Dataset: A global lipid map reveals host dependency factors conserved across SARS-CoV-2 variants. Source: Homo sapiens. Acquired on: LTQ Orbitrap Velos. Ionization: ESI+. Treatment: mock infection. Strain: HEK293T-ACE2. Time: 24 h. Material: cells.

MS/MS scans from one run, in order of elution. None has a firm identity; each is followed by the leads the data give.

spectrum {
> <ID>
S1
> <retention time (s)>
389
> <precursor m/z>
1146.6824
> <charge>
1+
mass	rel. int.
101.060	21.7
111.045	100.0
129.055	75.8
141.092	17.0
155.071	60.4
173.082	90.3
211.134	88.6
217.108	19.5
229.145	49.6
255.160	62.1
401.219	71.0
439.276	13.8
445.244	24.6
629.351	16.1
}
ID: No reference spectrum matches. No formula scored well. Low-mass fragments fit 141.092 C8H13O2+.

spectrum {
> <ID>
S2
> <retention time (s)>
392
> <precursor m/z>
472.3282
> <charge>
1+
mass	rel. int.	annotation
121.065	21.5	C8H9O+
133.087	36.0
147.081	4.7	C10H11O+
165.092	40.3	C10H13O2+
177.113	8.4
205.108	3.6
209.118	21.7	C12H17O3+
227.129	5.6	C12H19O4+
233.191	13.8	C16H25O+
271.155	4.2	C14H23O5+
277.218	28.3	C18H29O2+
315.182	100.0	C16H27O6+
427.308	8.6	C24H43O6+ (CH3NO lost)
472.329	6.3	C25H46NO7+ (precursor)
}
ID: Ion C25H46NO7+, likely [M+NH4]+ of C25H42O7; structure open. Likely class: Benzene and substituted derivatives. Confidence 0.90.
Structure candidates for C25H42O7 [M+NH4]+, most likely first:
CC(C)(C)CC(C)(C)c1ccc(OCCOCCOCCOCCOCCOC=O)cc1 (in silico), p=0.19
CCCCCCCCOCCOCCOCCOCCOCCOc1ccc(C=O)cc1, p=0.03
none of these, p=0.78

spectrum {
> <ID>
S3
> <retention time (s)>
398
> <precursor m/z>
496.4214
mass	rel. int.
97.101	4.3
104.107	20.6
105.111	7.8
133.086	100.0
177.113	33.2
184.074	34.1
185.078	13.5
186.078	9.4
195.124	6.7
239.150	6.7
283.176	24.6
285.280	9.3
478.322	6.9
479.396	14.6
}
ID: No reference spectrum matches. No formula scored well. Neutral losses: NH3 to 479.396. Low-mass fragments fit 104.107 C5H14NO+. Often a marker: 104.107 (choline); isomers are possible.

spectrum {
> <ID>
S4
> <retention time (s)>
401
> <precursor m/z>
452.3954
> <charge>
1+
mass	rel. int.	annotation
97.102	4.5	C7H13+
99.117	3.4
104.107	5.4
111.117	3.5
133.086	100.0
151.097	10.1	C6H15O4+
177.113	21.0
195.124	7.5	C8H19O5+
239.150	31.5	C10H23O6+
240.100	3.1
285.279	2.9
311.261	3.9
329.310	4.1
435.370	10.5	C24H51O6+ (NH3 lost)
}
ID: [M+NH4]+ of C24H50O6; a weak lead is CCCCCCCCCCCCCCOCCOCCOCCOCCOCCO or something close to it. Confidence 0.52.
Structure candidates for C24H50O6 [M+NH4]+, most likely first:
CCCCCCCCCCCCCCOCCOCCOCCOCCOCCO, p=0.43
none of these, p=0.57

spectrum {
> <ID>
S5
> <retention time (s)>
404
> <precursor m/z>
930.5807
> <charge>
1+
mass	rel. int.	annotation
101.060	18.8	C5H9O2+
111.045	69.0	C6H7O2+
129.055	78.3	C6H9O3+
141.092	16.9	C8H13O2+
147.066	17.2	C6H11O4+
193.123	15.3	C12H17O2+
211.134	100.0	C12H19O3+
229.145	87.4	C12H21O4+
329.234	14.6	C18H33O5+
339.182	23.8	C18H27O6+
357.193	10.9	C18H29O7+
421.261	9.3	C24H37O6+
439.271	27.0	C24H39O7+
457.282	24.2	C24H41O8+
}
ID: Ion C48H84NO16+, likely [M+NH4]+ of C48H80O16; structure open. Confidence 0.75.

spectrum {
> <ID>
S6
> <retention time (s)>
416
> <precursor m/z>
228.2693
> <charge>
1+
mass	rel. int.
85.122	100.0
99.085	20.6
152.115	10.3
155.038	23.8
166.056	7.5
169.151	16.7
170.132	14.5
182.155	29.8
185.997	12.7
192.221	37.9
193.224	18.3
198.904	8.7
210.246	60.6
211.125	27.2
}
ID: Tentative composition C15H34N+. Some main peaks are unassigned, so the spectrum may be mixed.

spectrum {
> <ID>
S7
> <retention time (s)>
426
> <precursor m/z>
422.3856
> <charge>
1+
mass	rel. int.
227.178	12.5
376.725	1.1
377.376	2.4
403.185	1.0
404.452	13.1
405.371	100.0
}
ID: Tentative composition C23H52NO5+. This scan alone may not settle the call. Some main peaks are unassigned, so the spectrum may be mixed.

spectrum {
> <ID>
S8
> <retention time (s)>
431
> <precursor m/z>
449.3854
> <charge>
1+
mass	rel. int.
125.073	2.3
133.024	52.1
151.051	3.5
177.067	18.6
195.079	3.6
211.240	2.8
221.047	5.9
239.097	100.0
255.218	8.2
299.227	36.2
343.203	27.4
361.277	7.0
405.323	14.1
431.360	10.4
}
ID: The ion is C25H53O6+. This scan alone may not settle the call. Some main peaks are unassigned, so the spectrum may be mixed.
